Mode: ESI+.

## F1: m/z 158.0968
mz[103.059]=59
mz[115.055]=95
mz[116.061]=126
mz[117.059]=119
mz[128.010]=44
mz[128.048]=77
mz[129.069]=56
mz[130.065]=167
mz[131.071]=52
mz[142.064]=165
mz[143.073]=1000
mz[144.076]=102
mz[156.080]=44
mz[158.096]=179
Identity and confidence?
Ion C11H12N+, likely [M+H]+ of C11H11N; structure open. A better scan would help confirm this. (p = 0.84). Retention time: 2.6 min.
Assigned peaks: 158.096 = precursor; 143.073 = C10H9N+•; 142.064 = C10H8N+ (loss of CH4); 130.065 = C9H8N+ (loss of C2H4); 129.069 = C10H9+ (loss of CH3N); 116.061 = C9H8+•; 115.055 = C9H7+ (loss of C2H5N)
Ranked candidates for C11H11N [M+H]+: 2,6-Dimethylquinoline, Cc1ccc2nc(C)ccc2c1 (0.08); 4,8-Dimethylquinoline, Cc1ccnc2c(C)cccc12 (0.04); none of these (0.88)

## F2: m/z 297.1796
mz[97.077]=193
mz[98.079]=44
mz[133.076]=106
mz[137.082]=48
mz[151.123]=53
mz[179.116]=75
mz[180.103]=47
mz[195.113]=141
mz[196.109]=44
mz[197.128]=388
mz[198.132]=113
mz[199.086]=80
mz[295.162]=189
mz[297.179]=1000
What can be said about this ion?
Ion formula probably C15H25N2O4+. (p = 0.61). Retention time: 2.3 min.
Assigned peaks: 297.179 = precursor; 199.086 = C12H11N2O+ (loss of C3H14O3); 197.128 = C10H17N2O2+; 196.109 = C11H16O3+•; 195.113 = C10H15N2O2+; 180.103 = C10H14NO2+; 151.123 = C9H15N2+; 137.082 = C5H13O4+; 133.076 = C8H9N2+; 97.077 = C5H9N2+

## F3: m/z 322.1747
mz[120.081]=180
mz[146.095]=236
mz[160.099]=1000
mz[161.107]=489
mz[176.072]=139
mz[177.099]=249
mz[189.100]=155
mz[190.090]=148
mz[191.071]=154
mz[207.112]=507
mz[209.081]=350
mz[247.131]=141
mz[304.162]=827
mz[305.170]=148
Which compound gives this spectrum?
Ion C16H24N3O4+, likely [M+H]+ of C16H23N3O4; structure open. (p = 0.81). Retention time: 2.0 min.
Assigned peaks: 247.131 = C13H17N3O2+•; 209.081 = C11H13O4+; 207.112 = C11H15N2O2+; 191.071 = C11H11O3+; 176.072 = C10H10NO2+; 161.107 = C10H13N2+; 160.099 = C10H12N2+•; 120.081 = C8H10N+
Ranked candidates for C16H23N3O4 [M+H]+: Cn1c(CCCC(=O)O)nc2cc(N(CCO)CCO)ccc21 (0.15); O=C(NCCOCCO)C(=O)N1CCN(c2ccccc2)CC1 (0.03); none of these (0.82)

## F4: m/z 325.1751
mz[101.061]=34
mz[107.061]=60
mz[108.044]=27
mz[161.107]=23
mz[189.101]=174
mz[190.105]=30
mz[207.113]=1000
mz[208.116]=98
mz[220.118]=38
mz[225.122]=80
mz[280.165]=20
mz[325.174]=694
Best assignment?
Ion formula probably C16H25N2O5+. A better scan would help confirm this. (p = 0.73). Retention time: 1.8 min.
Assigned peaks: 325.174 = precursor; 225.122 = C11H17N2O3+; 207.113 = C11H15N2O2+; 189.101 = C11H13N2O+; 107.061 = C6H7N2+

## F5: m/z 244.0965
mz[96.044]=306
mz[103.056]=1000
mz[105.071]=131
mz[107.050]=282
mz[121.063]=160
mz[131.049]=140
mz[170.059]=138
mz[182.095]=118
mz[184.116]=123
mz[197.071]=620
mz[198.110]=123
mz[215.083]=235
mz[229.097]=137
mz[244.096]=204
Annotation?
Ion C14H14NO3+, likely [M+H]+ of C14H13NO3; structure open. Much of the strong signal is not assigned to this ion. Retention time: 2.6 min.

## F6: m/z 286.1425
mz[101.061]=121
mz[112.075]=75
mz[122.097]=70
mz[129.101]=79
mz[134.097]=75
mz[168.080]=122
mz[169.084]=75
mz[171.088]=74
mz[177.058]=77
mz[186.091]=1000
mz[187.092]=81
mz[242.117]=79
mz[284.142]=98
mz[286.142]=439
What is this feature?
Ion C17H20NO3+, likely [M+H]+ of C17H19NO3; structure open. (p = 0.74). Retention time: 2.5 min.
Assigned peaks: 286.142 = precursor; 242.117 = C15H16NO2+ (loss of C2H4O); 186.091 = C12H12NO+; 168.080 = C12H10N+; 134.097 = C9H12N+; 122.097 = C8H12N+; 112.075 = C6H10NO+; 101.061 = C5H9O2+

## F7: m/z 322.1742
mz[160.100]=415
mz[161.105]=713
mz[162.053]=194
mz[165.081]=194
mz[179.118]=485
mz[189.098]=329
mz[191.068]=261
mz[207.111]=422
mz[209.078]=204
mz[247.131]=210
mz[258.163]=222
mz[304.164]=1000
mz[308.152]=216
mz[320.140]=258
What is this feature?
Ion C16H24N3O4+, likely [M+H]+ of C16H23N3O4; structure open. A better scan would help confirm this. (p = 0.75). Retention time: 2.1 min.
Assigned peaks: 304.164 = C16H22N3O3+ (loss of H2O); 191.068 = C9H9N3O2+•; 179.118 = C10H15N2O+; 160.100 = C10H12N2+•
Ranked candidates for C16H23N3O4 [M+H]+: Cn1c(CCCC(=O)O)nc2cc(N(CCO)CCO)ccc21 (0.11); none of these (0.89)

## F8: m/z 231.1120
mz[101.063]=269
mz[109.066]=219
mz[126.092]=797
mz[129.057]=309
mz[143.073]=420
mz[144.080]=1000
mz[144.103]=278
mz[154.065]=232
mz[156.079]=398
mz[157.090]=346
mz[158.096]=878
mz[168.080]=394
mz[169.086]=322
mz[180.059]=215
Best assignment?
Tentatively Tetrahydroharman-3-carboxylic acid, CC1NC(C(=O)O)Cc2c1[nH]c1ccccc21 (C13H14N2O2, [M+H]+). (p = 0.52). Retention time: 2.0 min.
Assigned peaks: 168.080 = C12H10N+ (loss of CH5NO2); 158.096 = C11H12N+ (loss of C2H3NO2); 157.090 = C11H11N+•; 154.065 = C11H8N+ (loss of C2H7NO2); 144.080 = C10H10N+ (loss of C3H5NO2); 143.073 = C10H9N+•; 129.057 = C9H7N+•; 126.092 = C7H12NO+; 109.066 = C7H9O+
Ranked candidates for C13H14N2O2 [M+H]+: Tetrahydroharman-3-carboxylic acid, CC1NC(C(=O)O)Cc2c1[nH]c1ccccc21 (0.52); Cc1cccc2c3c([nH]c12)CNC(C(=O)O)C3 (0.09); Cc1ccc2[nH]c3c(c2c1)CC(C(=O)O)NC3 (0.06); none of these (0.33)

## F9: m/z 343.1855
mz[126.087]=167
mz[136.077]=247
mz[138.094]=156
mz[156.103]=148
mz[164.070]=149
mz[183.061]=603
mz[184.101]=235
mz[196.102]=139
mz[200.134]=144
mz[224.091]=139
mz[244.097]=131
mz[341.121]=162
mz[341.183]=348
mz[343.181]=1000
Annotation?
Low-mass fragments fit 156.103 C8H14NO2+, 136.077 C8H10NO+. Often a marker: 136.077 (tyrosine immonium); isomers are possible. Retention time: 1.9 min.

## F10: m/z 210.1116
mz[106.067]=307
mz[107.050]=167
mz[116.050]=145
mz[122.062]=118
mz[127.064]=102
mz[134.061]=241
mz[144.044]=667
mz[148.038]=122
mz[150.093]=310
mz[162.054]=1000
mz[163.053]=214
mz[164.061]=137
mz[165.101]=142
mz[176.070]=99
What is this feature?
Ion C11H16NO3+, likely [M+H]+ of C11H15NO3; structure open. (p = 0.83). Retention time: 2.1 min.
Assigned peaks: 176.070 = C10H10NO2+ (loss of CH6O); 162.054 = C9H8NO2+ (loss of C2H8O); 148.038 = C8H6NO2+ (loss of C3H10O); 144.044 = C9H6NO+ (loss of C2H10O2); 134.061 = C8H8NO+ (loss of C3H8O2); 116.050 = C8H6N+ (loss of C3H10O3); 107.050 = C7H7O+

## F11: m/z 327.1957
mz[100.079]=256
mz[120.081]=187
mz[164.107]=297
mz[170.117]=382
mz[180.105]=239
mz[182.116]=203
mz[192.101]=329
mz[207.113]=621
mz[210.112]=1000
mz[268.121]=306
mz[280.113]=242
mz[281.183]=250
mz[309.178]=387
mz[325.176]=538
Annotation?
Precursor loses C3H9N to 268.121. Low-mass fragments fit 120.081 C8H10N+. Often a marker: 120.081 (phenylalanine immonium); isomers are possible. Retention time: 2.7 min.

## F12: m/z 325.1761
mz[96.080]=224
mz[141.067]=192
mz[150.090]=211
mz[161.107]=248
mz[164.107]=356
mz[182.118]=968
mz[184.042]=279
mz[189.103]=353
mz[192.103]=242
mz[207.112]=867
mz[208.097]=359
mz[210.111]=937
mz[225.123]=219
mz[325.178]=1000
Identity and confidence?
Ion formula probably C16H25N2O5+. A better scan would help confirm this. (p = 0.58). Retention time: 2.3 min.
Assigned peaks: 325.178 = precursor; 225.123 = C11H17N2O3+; 210.111 = C11H16NO3+; 208.097 = C11H14NO3+; 207.112 = C11H15N2O2+; 192.103 = C11H14NO2+; 189.103 = C11H13N2O+; 182.118 = C10H16NO2+; 164.107 = C10H14NO+; 161.107 = C10H13N2+; 141.067 = C6H9N2O2+; 96.080 = C6H10N+

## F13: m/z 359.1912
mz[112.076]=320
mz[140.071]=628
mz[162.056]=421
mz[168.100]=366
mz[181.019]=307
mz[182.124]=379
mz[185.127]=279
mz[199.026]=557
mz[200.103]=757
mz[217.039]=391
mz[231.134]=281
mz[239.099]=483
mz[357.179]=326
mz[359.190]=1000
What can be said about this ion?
Low-mass fragments fit 140.071 C7H10NO2+, 112.076 C6H10NO+. Retention time: 1.9 min.

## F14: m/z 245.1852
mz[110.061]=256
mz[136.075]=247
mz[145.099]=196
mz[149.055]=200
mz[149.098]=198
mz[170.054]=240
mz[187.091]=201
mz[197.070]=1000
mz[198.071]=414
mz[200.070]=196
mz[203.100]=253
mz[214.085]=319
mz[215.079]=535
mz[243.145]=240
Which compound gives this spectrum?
Ion formula probably C12H25N2O3+. This spectrum alone may not be enough to confirm it. Much of the strong signal is not assigned to this ion. Retention time: 2.3 min.

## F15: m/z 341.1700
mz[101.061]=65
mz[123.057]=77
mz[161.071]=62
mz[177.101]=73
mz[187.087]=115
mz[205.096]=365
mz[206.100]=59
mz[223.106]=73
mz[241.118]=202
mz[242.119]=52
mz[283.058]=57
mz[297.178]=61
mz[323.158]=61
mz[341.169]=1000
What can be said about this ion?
Ion C16H25N2O6+, likely [M+H]+ of C16H24N2O6; structure open. (p = 0.87). Retention time: 2.5 min.
Assigned peaks: 341.169 = precursor; 323.158 = C16H23N2O5+ (loss of H2O); 241.118 = C11H17N2O4+; 223.106 = C11H15N2O3+; 205.096 = C11H13N2O2+; 187.087 = C11H11N2O+; 161.071 = C9H9N2O+; 101.061 = C5H9O2+

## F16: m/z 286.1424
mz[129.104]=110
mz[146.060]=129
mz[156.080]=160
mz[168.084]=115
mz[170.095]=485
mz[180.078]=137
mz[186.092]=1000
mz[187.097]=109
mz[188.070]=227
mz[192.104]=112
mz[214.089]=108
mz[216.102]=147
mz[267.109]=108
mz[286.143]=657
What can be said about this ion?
Ion C17H20NO3+, likely [M+H]+ of C17H19NO3; structure open. (p = 0.81). Retention time: 2.6 min.
Assigned peaks: 286.143 = precursor; 216.102 = C13H14NO2+ (loss of C4H6O); 188.070 = C11H10NO2+ (loss of C6H10O); 186.092 = C12H12NO+; 180.078 = C10H12O3+•; 170.095 = C12H12N+; 156.080 = C11H10N+; 146.060 = C9H8NO+

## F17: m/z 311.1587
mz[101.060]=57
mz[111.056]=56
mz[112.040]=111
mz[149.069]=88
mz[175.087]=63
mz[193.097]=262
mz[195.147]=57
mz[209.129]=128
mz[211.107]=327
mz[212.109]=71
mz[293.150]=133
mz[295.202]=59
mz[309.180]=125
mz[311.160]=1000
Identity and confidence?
Ion C15H23N2O5+, likely [M+H]+ of C15H22N2O5; structure open. A better scan would help confirm this. (p = 0.76). Retention time: 2.6 min.
Assigned peaks: 311.160 = precursor; 293.150 = C15H21N2O4+ (loss of H2O); 211.107 = C10H15N2O3+; 209.129 = C11H17N2O2+; 193.097 = C10H13N2O2+; 175.087 = C10H11N2O+; 112.040 = C5H6NO2+; 111.056 = C5H7N2O+; 101.060 = C5H9O2+

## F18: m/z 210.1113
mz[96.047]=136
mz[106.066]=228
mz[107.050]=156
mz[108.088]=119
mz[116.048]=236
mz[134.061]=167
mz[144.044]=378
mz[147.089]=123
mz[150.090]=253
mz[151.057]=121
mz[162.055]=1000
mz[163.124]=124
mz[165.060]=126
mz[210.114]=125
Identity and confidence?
Ion C11H16NO3+, likely [M+H]+ of C11H15NO3; structure open. (p = 0.70). Retention time: 2.2 min.
Assigned peaks: 210.114 = precursor; 162.055 = C9H8NO2+ (loss of C2H8O); 150.090 = C9H12NO+ (loss of C2H4O2); 144.044 = C9H6NO+ (loss of C2H10O2); 134.061 = C8H8NO+ (loss of C3H8O2); 107.050 = C7H7O+; 106.066 = C7H8N+

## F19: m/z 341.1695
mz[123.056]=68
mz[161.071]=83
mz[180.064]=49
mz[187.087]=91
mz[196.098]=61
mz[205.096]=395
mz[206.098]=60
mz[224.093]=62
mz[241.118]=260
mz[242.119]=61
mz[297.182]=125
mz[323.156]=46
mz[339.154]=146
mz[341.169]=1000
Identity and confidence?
Ion C16H25N2O6+, likely [M+H]+ of C16H24N2O6; structure open. (p = 0.85). Retention time: 2.5 min.
Assigned peaks: 341.169 = precursor; 297.182 = C15H25N2O4+ (loss of CO2); 241.118 = C11H17N2O4+; 224.093 = C11H14NO4+; 205.096 = C11H13N2O2+; 196.098 = C10H14NO3+; 187.087 = C11H11N2O+; 161.071 = C9H9N2O+; 123.056 = C6H7N2O+

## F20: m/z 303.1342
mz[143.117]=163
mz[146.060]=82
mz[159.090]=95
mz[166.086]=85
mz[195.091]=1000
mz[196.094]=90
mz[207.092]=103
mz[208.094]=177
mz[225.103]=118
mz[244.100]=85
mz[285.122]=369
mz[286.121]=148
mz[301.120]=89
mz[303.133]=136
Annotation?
Ion C16H19N2O4+, likely [M+H]+ of C16H18N2O4; structure open. A better scan would help confirm this. (p = 0.76). Retention time: 2.5 min.
Assigned peaks: 303.133 = precursor; 285.122 = C16H17N2O3+ (loss of H2O); 225.103 = C14H13N2O+ (loss of C2H6O3); 207.092 = C14H11N2+ (loss of C2H8O4); 195.091 = C13H11N2+; 166.086 = C9H12NO2+; 146.060 = C9H8NO+

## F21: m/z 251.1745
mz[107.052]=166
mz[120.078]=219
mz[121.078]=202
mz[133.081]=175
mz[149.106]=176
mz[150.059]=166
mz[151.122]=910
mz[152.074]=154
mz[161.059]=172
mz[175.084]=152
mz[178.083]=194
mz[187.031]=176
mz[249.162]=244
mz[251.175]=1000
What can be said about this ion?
Ion C14H23N2O2+, likely [M+H]+ of C14H22N2O2; structure open. Much of the strong signal is not assigned to this ion. Retention time: 1.9 min.

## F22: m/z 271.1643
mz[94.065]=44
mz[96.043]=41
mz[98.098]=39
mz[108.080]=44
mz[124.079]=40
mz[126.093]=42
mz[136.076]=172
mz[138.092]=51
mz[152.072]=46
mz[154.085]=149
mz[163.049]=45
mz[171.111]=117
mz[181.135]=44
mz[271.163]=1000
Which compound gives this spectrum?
Ion C13H23N2O4+, likely [M+H]+ of C13H22N2O4; structure open. (p = 0.79). Retention time: 2.4 min.
Assigned peaks: 271.163 = precursor; 181.135 = C10H17N2O+ (loss of C3H6O3); 154.085 = C8H12NO2+; 152.072 = C8H10NO2+; 138.092 = C8H12NO+; 136.076 = C8H10NO+; 108.080 = C7H10N+; 94.065 = C6H8N+

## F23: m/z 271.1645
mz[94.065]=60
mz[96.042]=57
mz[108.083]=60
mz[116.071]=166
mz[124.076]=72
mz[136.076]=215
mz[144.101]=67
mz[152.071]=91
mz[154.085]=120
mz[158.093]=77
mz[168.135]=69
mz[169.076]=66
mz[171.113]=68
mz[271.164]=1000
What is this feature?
Ion C13H23N2O4+, likely [M+H]+ of C13H22N2O4; structure open. A better scan would help confirm this. (p = 0.73). Retention time: 2.3 min.
Assigned peaks: 271.164 = precursor; 171.113 = C8H15N2O2+; 169.076 = C11H9N2+; 154.085 = C8H12NO2+; 152.071 = C8H10NO2+; 144.101 = C7H14NO2+; 136.076 = C8H10NO+; 124.076 = C7H10NO+; 116.071 = C5H10NO2+; 94.065 = C6H8N+

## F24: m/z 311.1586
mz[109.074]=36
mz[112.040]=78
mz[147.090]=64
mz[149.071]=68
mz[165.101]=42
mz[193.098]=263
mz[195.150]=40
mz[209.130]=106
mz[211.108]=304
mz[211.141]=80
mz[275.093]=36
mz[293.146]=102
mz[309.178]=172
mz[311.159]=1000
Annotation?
Ion C15H23N2O5+, likely [M+H]+ of C15H22N2O5; structure open. A better scan would help confirm this. (p = 0.76). Retention time: 2.6 min.
Assigned peaks: 311.159 = precursor; 211.108 = C10H15N2O3+; 195.150 = C11H19N2O+; 193.098 = C10H13N2O2+; 149.071 = C8H9N2O+; 112.040 = C5H6NO2+

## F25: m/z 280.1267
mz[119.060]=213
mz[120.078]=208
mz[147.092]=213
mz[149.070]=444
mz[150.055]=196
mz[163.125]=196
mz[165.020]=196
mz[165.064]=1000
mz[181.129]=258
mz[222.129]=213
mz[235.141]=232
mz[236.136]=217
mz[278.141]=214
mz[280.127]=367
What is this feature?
Not annotated. Retention time: 2.2 min.

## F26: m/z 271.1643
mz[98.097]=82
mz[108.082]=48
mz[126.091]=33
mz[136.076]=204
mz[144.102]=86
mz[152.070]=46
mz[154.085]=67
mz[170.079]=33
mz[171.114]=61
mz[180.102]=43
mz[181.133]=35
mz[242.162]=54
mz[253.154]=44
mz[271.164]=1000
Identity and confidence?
Ion formula probably C13H23N2O4+. (p = 0.59). Retention time: 2.4 min.
Assigned peaks: 271.164 = precursor; 253.154 = C13H21N2O3+ (loss of H2O); 181.133 = C10H17N2O+ (loss of C3H6O3); 180.102 = C10H14NO2+ (loss of C3H9NO2); 171.114 = C8H15N2O2+; 152.070 = C8H10NO2+; 144.102 = C7H14NO2+; 136.076 = C8H10NO+; 126.091 = C7H12NO+; 108.082 = C7H10N+; 98.097 = C6H12N+

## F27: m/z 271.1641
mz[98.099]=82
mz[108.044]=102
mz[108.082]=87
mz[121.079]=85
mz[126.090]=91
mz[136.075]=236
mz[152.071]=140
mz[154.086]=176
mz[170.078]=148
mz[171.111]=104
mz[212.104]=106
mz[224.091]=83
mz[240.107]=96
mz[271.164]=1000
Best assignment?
Low-mass fragments fit 108.082 C7H10N+. Retention time: 2.1 min.

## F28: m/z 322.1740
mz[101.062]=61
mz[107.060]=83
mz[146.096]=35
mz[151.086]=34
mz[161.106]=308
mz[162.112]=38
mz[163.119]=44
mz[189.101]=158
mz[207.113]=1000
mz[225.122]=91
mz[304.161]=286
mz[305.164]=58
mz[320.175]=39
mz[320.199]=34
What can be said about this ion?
Ion formula probably C16H24N3O4+. A better scan would help confirm this. (p = 0.70). Retention time: 1.9 min.
Assigned peaks: 225.122 = C11H17N2O3+ (loss of C5H7NO); 207.113 = C11H15N2O2+; 189.101 = C11H13N2O+; 161.106 = C10H13N2+; 107.060 = C6H7N2+

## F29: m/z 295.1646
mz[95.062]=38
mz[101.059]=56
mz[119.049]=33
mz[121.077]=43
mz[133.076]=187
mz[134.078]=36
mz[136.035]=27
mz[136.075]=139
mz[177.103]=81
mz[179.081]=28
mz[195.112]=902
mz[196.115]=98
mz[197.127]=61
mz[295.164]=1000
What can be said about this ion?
Ion formula probably C15H23N2O4+. (p = 0.61). Retention time: 2.0 min.
Assigned peaks: 295.164 = precursor; 195.112 = C10H15N2O2+; 177.103 = C10H13N2O+; 136.075 = C8H10NO+; 133.076 = C8H9N2+; 121.077 = C7H9N2+; 101.059 = C5H9O2+

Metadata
Organism: Homo sapiens
Instrument: maXis
Sample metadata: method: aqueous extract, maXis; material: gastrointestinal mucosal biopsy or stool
Data set: Human dataset
